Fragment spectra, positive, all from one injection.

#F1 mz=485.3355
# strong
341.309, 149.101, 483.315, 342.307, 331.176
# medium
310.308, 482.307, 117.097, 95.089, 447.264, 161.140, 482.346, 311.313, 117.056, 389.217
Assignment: Not annotated. RT = 7.2 min

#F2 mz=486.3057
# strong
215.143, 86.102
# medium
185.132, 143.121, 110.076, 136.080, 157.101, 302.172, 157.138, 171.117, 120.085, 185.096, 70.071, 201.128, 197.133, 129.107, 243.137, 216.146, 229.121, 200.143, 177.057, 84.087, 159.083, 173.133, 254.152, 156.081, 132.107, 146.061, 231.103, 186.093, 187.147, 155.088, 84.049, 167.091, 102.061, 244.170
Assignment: Best ion formula, uncertain: C21H40N7O6+. This spectrum alone may not be enough to confirm it. RT = 3.2 min.
Annotated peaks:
- 146.061 C9H8NO+
- 155.088 C12H11+
- 156.081 C11H10N+
- 157.101 C12H13+
- 159.083 C11H11O+
- 171.117 C13H15+
- 173.133 C13H17+
- 185.132 C14H17+
- 186.093 C12H12NO+
- 197.133 C15H17+
- 200.143 C14H18N+
- 201.128 C14H17O+
- 231.103 C14H15O3+
- 244.170 C16H22NO+
- 254.152 C12H20N3O3+
- 302.172 C13H24N3O5+

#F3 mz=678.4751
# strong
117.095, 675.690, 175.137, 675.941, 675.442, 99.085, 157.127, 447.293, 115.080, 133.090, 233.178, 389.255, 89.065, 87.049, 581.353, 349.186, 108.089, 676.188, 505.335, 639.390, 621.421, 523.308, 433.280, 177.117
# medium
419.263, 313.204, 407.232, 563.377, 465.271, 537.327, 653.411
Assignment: Best ion formula, uncertain: C35H69NO9P+. This spectrum alone may not be enough to confirm it. RT = 9.8 min

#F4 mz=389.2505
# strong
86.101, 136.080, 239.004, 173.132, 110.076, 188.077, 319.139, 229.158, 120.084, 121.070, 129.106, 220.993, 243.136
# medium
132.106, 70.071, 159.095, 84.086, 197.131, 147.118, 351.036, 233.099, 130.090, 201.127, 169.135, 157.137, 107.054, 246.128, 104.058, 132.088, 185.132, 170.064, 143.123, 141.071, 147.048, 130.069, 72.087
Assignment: Unknown. RT = 3.3 min

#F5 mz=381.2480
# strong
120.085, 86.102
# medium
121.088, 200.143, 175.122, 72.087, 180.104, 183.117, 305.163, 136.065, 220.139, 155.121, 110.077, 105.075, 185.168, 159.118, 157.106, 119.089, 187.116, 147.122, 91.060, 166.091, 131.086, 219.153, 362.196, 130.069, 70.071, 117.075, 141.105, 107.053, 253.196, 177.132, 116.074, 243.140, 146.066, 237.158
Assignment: No annotation. RT = 3.9 min

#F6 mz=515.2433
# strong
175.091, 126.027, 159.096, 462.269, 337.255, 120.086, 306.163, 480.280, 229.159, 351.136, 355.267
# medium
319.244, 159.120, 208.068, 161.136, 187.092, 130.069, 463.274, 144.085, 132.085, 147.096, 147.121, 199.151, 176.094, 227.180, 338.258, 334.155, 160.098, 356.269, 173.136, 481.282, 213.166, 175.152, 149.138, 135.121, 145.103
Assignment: No confident match or formula. RT = 4.3 min

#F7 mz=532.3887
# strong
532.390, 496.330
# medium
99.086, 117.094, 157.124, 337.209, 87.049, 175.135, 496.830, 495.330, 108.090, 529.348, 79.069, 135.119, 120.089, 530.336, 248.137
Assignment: Unassigned. RT = 7.7 min

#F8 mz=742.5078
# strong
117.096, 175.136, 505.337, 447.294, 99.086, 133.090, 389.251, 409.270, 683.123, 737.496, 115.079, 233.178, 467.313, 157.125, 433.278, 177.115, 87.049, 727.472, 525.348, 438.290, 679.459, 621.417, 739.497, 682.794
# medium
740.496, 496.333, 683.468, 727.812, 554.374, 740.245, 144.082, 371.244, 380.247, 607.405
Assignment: Not annotated. RT = 9.2 min

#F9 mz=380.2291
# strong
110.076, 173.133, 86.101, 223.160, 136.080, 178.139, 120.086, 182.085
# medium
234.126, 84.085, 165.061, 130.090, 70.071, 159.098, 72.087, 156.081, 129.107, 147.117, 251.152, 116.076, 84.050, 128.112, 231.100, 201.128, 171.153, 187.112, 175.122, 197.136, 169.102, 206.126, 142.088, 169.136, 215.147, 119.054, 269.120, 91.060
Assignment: Unknown. RT = 2.9 min

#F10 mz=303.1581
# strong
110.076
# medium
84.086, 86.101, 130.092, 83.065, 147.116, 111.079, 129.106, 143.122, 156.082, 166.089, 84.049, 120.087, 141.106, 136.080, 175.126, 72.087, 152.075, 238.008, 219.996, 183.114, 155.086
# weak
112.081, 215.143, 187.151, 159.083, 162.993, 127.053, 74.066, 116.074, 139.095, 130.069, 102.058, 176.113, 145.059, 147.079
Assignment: No annotation. RT = 0.8 min

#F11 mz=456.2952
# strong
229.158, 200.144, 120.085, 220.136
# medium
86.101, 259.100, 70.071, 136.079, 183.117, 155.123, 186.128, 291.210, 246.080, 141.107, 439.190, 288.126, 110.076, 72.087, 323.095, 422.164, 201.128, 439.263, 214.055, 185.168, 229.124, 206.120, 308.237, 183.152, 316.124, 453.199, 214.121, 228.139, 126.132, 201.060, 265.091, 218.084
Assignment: Candidate ion formulas, none certain: C28H42NO2S+ (47% of fragment height). RT = 3.6 min

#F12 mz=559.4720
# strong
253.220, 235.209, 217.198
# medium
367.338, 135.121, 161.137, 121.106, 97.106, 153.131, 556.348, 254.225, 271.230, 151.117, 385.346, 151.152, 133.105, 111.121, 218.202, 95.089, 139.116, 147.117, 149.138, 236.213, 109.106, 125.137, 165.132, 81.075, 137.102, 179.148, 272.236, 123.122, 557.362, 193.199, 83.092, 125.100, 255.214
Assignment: Candidate ion formulas, none certain: C36H63O4+ (46% of fragment height). RT = 6.9 min

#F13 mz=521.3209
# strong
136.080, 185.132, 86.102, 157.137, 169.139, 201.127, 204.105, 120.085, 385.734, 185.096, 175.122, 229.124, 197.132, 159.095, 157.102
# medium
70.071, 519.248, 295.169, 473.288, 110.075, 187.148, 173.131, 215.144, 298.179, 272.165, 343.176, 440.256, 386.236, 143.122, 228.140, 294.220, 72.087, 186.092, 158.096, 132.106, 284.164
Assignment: No confident match or formula. RT = 3.5 min

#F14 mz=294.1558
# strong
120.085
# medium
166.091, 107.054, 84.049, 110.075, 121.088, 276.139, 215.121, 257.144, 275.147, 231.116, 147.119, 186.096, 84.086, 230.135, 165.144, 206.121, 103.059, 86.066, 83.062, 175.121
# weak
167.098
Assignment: Candidate ion formulas, none certain: C16H24NO2S+ (62% of fragment height). RT = 1.9 min

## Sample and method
Species: Mus musculus
MS platform: impact
Infection phase: post
Material: feces
Method: LC-MS C18 positive ESI, maXis Impact
Latitude and longitude as deposited: 32.84 N, 117.26 W
Health: healthy
Extract: 50% methanol
Treatment: uninfected control
Time: day 14 post-infection
Tags: Chagas, fecal, Trypanosoma cruzi
